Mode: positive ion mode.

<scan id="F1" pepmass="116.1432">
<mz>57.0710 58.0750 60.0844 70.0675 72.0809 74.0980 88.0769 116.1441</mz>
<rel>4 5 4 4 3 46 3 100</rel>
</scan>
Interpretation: The ion is C7H18N+. This scan alone may not settle the call. Retention 0.1 min.

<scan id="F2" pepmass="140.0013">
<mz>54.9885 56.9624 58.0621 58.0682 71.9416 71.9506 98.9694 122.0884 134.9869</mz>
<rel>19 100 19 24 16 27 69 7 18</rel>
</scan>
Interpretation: Likely inorganic or metal-containing ion. Confidence 0.80. Retention 0.1 min.

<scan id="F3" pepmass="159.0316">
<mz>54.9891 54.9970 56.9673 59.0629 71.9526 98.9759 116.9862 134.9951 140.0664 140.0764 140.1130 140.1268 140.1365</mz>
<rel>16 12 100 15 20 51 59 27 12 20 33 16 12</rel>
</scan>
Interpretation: Likely inorganic or metal-containing ion. Confidence 0.80. Retention 0.2 min.

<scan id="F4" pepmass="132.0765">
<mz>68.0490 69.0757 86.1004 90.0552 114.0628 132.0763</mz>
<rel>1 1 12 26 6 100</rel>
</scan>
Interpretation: [M+H]+ of C4H9N3O2, probably Creatine, CN(CC(=O)O)C(=N)N. Confidence 0.86. Retention 0.4 min.
Candidates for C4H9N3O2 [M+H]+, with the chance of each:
86% Creatine, CN(CC(=O)O)C(=N)N
14% none of these
Peak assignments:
132.0763 = C4H10N3O2+ precursor
90.0552 = C3H8NO2+

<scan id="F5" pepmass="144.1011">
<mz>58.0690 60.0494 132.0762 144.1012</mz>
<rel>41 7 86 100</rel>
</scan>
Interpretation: Best ion formula, uncertain: C7H14NO2+. Much of the strong signal is not assigned to this ion. Retention 0.4 min.

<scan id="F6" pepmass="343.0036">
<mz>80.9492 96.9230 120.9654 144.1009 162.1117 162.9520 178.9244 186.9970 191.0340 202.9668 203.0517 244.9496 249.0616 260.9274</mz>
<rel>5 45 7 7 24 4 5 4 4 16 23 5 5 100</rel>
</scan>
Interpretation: Likely inorganic or metal-containing ion. Confidence 0.80. Retention 0.4 min.

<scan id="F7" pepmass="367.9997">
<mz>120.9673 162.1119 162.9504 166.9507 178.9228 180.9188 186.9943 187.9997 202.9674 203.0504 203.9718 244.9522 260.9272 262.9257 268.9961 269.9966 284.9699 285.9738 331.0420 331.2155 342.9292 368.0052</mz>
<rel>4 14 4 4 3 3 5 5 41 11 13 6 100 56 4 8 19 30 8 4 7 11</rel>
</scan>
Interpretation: Likely inorganic or metal-containing ion. Confidence 0.80. Retention 0.4 min.

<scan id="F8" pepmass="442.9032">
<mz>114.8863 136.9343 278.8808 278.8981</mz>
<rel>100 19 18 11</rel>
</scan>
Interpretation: Likely inorganic or metal-containing ion. This scan alone may not settle the call. Confidence 0.76. Retention 0.4 min.

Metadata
Sample origin: Homo sapiens
Sample: material: plasma
Data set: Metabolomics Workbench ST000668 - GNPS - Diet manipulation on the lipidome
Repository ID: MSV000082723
